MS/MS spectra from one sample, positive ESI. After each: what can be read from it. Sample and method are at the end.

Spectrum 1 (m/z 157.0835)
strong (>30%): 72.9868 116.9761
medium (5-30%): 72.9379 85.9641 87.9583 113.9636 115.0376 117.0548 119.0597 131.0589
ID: Likely inorganic or metal-containing ion. This scan alone may not settle the call. Confidence 0.78. Eluted at 8.0 min.

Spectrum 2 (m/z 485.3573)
strong (>30%): 102.0916 [C5H12NO+] 485.3573 [C26H49N2O6+ (precursor)]
medium (5-30%): 95.0866 98.0588 184.1701 [C11H22NO+] 202.1044 385.2671 [C20H37N2O5+ (C6H12O lost)]
weak (<5%): 238.8793 386.2635 470.8870
ID: Likely formula C26H48N2O6 ([M+H]+, ion C26H49N2O6+). This scan alone may not settle the call. Confidence 0.70. Eluted at 8.1 min.
Chance of each structure for C26H48N2O6 [M+H]+: CC1(C)CC(OC(=O)CCC(=O)OC2CC(C)(C)N(CCO)C(C)(C)C2)CC(C)(C)N1CCO 24% | CCON1C(C)(C)CC(OC(=O)CCC(=O)OC2CC(C)(C)N(OCC)C(C)(C)C2)CC1(C)C 11% | CC(O)N1C(C)(C)CC(OC(=O)CCC(=O)OC2CC(C)(C)N(C(C)O)C(C)(C)C2)CC1(C)C 11% | other 54%

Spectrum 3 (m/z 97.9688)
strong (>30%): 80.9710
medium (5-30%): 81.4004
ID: Likely inorganic or metal-containing ion. This scan alone may not settle the call. Confidence 0.78. Eluted at 8.1 min.

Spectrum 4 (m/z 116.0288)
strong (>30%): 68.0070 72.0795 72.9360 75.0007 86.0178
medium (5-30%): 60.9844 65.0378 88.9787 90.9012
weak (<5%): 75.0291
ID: Mass differences fit CH2O to 86.0178. Eluted at 8.1 min.

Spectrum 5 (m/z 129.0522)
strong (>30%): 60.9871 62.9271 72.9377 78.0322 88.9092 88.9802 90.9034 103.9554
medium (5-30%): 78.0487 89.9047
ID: Likely inorganic or metal-containing ion. This scan alone may not settle the call. Confidence 0.78. Eluted at 8.1 min.

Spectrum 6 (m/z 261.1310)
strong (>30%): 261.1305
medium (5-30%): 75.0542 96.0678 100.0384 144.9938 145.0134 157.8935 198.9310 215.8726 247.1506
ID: Best ion formula, uncertain: C10H22NaO6+. This ion alone may not settle the call. Eluted at 8.2 min.

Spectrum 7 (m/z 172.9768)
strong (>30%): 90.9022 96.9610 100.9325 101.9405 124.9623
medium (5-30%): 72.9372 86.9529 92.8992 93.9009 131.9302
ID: Likely inorganic or metal-containing ion. Confidence 0.80. Eluted at 8.2 min.

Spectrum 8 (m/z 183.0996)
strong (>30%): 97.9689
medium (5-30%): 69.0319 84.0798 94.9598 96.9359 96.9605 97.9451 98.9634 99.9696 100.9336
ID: Likely inorganic or metal-containing ion. Confidence 0.80. Eluted at 8.2 min.

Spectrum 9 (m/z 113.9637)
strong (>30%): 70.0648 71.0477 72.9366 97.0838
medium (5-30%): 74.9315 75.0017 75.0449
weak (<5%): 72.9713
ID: Likely inorganic or metal-containing ion. This scan alone may not settle the call. Confidence 0.78. Eluted at 8.2 min.

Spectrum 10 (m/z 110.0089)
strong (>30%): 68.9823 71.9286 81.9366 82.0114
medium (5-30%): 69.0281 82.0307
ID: Likely inorganic or metal-containing ion. This scan alone may not settle the call. Confidence 0.78. Eluted at 8.2 min.

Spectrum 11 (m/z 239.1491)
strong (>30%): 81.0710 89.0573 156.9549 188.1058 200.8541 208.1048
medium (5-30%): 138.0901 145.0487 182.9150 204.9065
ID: Best ion formula, uncertain: C10H23O6+. This scan alone may not settle the call. Much of the strong signal is not assigned to this ion. Eluted at 8.2 min.

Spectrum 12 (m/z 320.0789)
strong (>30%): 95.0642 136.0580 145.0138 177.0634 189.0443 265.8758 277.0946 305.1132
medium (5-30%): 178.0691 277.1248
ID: The ion is C11H15N5NaO3S+. This ion alone may not settle the call. Eluted at 8.3 min.

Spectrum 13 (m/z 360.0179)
strong (>30%): 197.9835 199.9795 277.0917 360.0158 [C14H12ClN3NaO3S+ (precursor)]
medium (5-30%): 62.0586 75.0244 81.0691 [C6H9+] 119.0821 170.9707 196.9725 [C5H3ClN2NaO3+ (C9H9NS lost)]
ID: Likely formula C14H12ClN3O3S ([M+Na]+, ion C14H12ClN3NaO3S+). This scan alone may not settle the call. Confidence 0.83. Eluted at 8.3 min.
Chance of each structure for C14H12ClN3O3S [M+Na]+: Fenquizone, NS(=O)(=O)c1cc2c(cc1Cl)NC(c1ccccc1)NC2=O 39% | other 61%

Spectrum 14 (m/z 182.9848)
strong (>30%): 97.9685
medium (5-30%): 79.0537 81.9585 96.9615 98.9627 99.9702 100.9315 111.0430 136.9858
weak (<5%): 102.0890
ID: Likely inorganic or metal-containing ion. Confidence 0.80. Eluted at 8.3 min.

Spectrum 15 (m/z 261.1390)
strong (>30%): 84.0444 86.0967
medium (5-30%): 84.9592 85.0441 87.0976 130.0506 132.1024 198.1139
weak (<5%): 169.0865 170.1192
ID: By mass alone: 132.1024 C6H14NO2+, 86.0967 C5H12N+, 84.0444 C4H6NO+. Possible markers: 86.0967 (leucine or isoleucine immonium), 84.0444 (glutamate or glutamine fragment). Eluted at 8.4 min.

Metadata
Organism: Homo sapiens
Acquired on: 6540 Q-TOF LC/MS
Study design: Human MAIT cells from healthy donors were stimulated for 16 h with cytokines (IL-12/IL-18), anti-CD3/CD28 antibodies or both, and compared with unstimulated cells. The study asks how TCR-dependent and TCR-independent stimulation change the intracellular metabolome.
Time: 16 h
Material: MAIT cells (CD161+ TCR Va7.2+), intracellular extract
Treatment: IL-12/IL-18 cytokines
Project: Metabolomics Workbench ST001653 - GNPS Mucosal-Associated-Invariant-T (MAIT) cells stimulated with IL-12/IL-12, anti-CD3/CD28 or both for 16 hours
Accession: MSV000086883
